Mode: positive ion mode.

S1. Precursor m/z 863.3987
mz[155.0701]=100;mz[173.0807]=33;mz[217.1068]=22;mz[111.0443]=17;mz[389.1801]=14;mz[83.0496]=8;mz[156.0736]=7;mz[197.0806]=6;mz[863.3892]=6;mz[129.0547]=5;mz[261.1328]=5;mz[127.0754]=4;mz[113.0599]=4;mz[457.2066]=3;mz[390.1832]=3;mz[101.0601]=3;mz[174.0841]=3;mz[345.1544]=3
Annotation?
Fragments with one fitting formula: 129.0547 C6H9O3+, 111.0443 C6H7O2+, 83.0496 C5H7O+. It comes off at 4.1 min.

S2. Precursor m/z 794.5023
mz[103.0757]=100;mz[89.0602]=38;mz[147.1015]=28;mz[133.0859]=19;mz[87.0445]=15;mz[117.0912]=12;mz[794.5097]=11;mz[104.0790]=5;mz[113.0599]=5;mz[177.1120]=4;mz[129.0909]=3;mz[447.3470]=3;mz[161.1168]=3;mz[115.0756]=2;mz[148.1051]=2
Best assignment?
Fragments with one fitting formula: 117.0912 C6H13O2+, 103.0757 C5H11O2+, 89.0602 C4H9O2+, 87.0445 C4H7O2+. Possible markers: 89.0602 (polyethylene glycol unit). It comes off at 4.1 min.

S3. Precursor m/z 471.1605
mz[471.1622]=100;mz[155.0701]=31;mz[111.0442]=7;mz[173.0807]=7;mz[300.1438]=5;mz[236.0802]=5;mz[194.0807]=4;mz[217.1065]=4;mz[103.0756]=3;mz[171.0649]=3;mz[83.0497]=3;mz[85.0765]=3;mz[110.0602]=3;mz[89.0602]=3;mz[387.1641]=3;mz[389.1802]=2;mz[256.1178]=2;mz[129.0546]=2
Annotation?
Ranked ion formulas (unconfirmed): C20H27N2O11+ 0.60. If C20H27N2O11+: main product ions: 387.1641 C18H27O9+, 300.1438 C14H22NO6+, 256.1178 C12H18NO5+, 217.1065 C10H17O5+, 194.0807 C10H12NO3+, 173.0807 C8H13O4+, 171.0649 C8H11O4+, 129.0546 C6H9O3+, 111.0442 C6H7O2+, 110.0602 C6H8NO+, 103.0756 C5H11O2+, 89.0602 C4H9O2+, 85.0765 C4H9N2+, 83.0497 C5H7O+. It comes off at 4.1 min.

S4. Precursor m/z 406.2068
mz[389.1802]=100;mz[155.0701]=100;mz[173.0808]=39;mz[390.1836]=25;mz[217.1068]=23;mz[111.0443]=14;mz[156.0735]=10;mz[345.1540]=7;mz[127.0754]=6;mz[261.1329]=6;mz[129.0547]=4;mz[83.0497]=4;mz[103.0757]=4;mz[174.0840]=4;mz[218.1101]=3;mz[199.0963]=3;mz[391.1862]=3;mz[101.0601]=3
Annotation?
[M+NH4]+ of C18H28O9; a weak lead is 1,4,7,14,17-pentaoxacyclotricosane-8,13,18,23-tetrone, O=C1CCCCC(=O)OCCOC(=O)CCCCC(=O)OCCOCCO1 or something close to it. Likely class: Carboxylic acids and derivatives. It comes off at 4.1 min.
Assigned peaks: 83.0497 C5H7O+ | 111.0443 C6H7O2+ | 127.0754 C7H11O2+ | 129.0547 C6H9O3+ | 173.0808 C8H13O4+ | 217.1068 C10H17O5+ | 261.1329 C12H21O6+ | 345.1540 C16H25O8+ | 389.1802 C18H29O9+
Possible structures for C18H28O9 [M+NH4]+ (probability): 1,4,7,14,17-pentaoxacyclotricosane-8,13,18,23-tetrone, O=C1CCCCC(=O)OCCOC(=O)CCCCC(=O)OCCOCCO1 (0.38) | not listed (0.62)

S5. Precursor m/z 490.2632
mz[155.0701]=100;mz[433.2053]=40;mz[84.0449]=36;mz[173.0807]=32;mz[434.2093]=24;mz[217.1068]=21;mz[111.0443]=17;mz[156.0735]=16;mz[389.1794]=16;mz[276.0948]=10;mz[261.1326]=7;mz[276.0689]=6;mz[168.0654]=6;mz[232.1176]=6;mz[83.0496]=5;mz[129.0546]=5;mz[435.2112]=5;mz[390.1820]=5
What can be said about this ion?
Fragments with one fitting formula: 111.0443 C6H7O2+, 84.0449 C4H6NO+, 83.0496 C5H7O+. Possible markers: 84.0449 (glutamate or glutamine fragment). It comes off at 4.1 min.

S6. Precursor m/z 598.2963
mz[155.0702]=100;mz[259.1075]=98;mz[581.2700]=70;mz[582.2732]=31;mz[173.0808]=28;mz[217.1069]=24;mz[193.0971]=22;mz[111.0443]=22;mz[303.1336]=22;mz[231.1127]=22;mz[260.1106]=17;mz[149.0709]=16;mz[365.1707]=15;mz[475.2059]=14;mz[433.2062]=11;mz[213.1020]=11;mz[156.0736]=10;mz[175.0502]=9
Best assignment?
Best ion formula, uncertain: C28H44N3O11+. It comes off at 4.2 min.
Assigned peaks: 111.0443 C6H7O2+ | 149.0709 C8H9N2O+ | 173.0808 C8H13O4+ | 175.0502 C9H7N2O2+ | 193.0971 C10H13N2O2+ | 213.1020 C13H13N2O+ | 217.1069 C10H17O5+ | 231.1127 C13H15N2O2+ | 259.1075 C14H15N2O3+ | 303.1336 C16H19N2O4+ | 365.1707 C18H25N2O6+ | 475.2059 C21H33NO11+• | 581.2700 C28H41N2O11+

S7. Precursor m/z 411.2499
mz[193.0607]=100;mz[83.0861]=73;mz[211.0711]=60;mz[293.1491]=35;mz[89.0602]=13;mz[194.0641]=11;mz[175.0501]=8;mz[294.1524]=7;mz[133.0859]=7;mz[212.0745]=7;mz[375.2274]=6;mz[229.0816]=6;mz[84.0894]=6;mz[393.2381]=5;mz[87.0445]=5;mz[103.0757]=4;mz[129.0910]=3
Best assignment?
Ranked ion formulas (unconfirmed): C21H35N2O6+ 0.44. Fragments with one fitting formula: 89.0602 C4H9O2+, 87.0445 C4H7O2+, 83.0861 C6H11+. It comes off at 4.2 min.

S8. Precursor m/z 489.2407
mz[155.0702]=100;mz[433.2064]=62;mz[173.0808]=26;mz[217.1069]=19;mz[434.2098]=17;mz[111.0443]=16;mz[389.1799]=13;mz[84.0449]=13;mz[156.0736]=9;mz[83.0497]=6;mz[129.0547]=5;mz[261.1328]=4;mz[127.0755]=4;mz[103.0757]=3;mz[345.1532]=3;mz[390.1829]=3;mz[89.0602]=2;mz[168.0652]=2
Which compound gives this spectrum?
Ranked ion formulas (unconfirmed): C20H38N2NaO10+ 0.14. Fragments with one fitting formula: 111.0443 C6H7O2+, 84.0449 C4H6NO+, 83.0497 C5H7O+. It comes off at 4.1 min.

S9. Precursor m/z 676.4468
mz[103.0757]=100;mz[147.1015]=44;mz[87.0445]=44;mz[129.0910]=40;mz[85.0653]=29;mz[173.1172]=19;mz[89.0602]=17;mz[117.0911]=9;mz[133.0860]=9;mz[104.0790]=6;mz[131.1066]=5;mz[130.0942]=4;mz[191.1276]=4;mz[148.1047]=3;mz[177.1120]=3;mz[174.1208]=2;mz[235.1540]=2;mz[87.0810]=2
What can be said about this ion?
Ion C31H66NO14+, likely [M+NH4]+ of C31H62O14; structure open. It comes off at 4.2 min.
Assigned peaks: 85.0653 C5H9O+ | 87.0445 C4H7O2+ | 89.0602 C4H9O2+ | 103.0757 C5H11O2+ | 117.0911 C6H13O2+ | 129.0910 C7H13O2+ | 131.1066 C7H15O2+ | 147.1015 C7H15O3+ | 173.1172 C9H17O3+

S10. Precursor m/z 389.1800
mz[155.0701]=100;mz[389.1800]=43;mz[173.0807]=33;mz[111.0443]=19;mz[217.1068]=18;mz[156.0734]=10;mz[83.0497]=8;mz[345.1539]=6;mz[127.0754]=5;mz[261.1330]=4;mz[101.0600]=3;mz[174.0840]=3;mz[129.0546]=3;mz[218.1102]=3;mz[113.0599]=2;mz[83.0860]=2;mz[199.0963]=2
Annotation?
Best ion formula, uncertain: C18H29O9+. Possibly formed in the source. It comes off at 4.1 min.
Assigned peaks: 83.0497 C5H7O+ | 111.0443 C6H7O2+ | 127.0754 C7H11O2+ | 173.0807 C8H13O4+ | 217.1068 C10H17O5+ | 261.1330 C12H21O6+ | 345.1539 C16H25O8+ | 389.1800 precursor

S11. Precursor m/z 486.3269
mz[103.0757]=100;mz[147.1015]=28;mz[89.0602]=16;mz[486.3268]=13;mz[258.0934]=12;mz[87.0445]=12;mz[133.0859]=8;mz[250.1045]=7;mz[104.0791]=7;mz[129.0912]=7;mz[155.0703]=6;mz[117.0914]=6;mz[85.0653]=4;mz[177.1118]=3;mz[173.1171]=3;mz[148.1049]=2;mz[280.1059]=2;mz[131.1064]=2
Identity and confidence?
Tentatively C=CCOCCOCCOCCOCCOCCOCCOCCOCCOCCOC (C22H44O10, [M+NH4]+). Likely class: Organooxygen compounds. It comes off at 4.2 min.
Assigned peaks: 87.0445 C4H7O2+ | 89.0602 C4H9O2+ | 103.0757 C5H11O2+ | 117.0914 C6H13O2+ | 129.0912 C7H13O2+ | 147.1015 C7H15O3+ | 486.3268 precursor
Possible structures for C22H44O10 [M+NH4]+ (probability): C=CCOCCOCCOCCOCCOCCOCCOCCOCCOCCOC (0.59) | not listed (0.41)

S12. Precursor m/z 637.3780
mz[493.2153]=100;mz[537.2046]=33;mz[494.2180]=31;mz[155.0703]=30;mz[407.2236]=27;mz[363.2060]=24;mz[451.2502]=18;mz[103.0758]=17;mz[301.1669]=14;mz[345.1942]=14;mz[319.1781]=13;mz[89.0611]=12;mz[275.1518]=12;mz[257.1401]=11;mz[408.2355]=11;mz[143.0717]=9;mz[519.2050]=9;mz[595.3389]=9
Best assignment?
Best ion formula, uncertain: C29H58NaO13+. This ion alone may not settle the call. It comes off at 4.2 min.

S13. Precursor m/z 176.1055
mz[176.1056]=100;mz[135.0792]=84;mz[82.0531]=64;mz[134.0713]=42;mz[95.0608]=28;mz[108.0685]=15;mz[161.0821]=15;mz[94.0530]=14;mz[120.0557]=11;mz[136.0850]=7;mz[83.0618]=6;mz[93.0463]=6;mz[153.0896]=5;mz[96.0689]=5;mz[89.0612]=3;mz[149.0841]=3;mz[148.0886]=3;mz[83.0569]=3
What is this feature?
Fragments with one fitting formula: 134.0713 C7H8N3+, 120.0557 C6H6N3+. It comes off at 4.2 min.

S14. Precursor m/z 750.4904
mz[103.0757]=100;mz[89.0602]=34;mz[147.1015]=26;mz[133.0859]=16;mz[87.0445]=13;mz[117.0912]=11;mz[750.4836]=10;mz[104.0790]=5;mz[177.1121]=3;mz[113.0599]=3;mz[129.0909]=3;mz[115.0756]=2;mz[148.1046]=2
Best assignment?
Fragments with one fitting formula: 117.0912 C6H13O2+, 103.0757 C5H11O2+, 89.0602 C4H9O2+, 87.0445 C4H7O2+. Possible markers: 89.0602 (polyethylene glycol unit). It comes off at 4.1 min.

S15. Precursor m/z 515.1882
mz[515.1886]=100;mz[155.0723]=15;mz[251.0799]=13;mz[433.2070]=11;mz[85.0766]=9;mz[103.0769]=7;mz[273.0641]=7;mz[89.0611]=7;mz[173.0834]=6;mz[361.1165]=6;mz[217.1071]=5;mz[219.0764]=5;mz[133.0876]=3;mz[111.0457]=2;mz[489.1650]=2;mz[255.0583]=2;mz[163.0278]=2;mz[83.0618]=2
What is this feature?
Best ion formula, uncertain: C22H36KO11+. This ion alone may not settle the call. It comes off at 4.2 min.

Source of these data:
Sample origin: Homo sapiens
MS platform: Q Exactive
Preparation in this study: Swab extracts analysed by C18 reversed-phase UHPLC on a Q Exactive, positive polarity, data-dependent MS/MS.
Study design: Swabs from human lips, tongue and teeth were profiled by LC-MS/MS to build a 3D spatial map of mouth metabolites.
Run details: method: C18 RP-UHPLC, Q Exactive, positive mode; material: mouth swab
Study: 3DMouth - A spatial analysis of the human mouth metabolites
